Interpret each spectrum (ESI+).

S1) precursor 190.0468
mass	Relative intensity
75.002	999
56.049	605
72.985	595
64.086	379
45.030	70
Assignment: Composition C5H13KNO4+; not identified further. Another ion of the same compound would help confirm this. Some main peaks are unassigned, so the spectrum may be mixed. RT = 88 s

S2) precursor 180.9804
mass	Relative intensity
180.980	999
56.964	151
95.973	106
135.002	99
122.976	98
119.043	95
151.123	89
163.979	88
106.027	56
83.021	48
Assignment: No confident match or formula. RT = 119 s

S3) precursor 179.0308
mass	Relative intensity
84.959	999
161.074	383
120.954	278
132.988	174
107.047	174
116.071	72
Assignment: Composition C7H8NaO4+; not identified further. Another ion of the same compound would help confirm this. RT = 130 s

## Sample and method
Species: Aspergillus section Flavi
Instrument: Agilent Quadrupole Time-of-Flight LC/MS
Study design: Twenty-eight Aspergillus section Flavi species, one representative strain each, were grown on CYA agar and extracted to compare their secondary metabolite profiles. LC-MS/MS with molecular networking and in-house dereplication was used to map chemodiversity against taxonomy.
Run details: extract: isopropanol:ethyl acetate (1:3) with 1% formic acid; material: agar culture plugs; time: 7 days; medium: Czapek yeast agar (CYA)
Project: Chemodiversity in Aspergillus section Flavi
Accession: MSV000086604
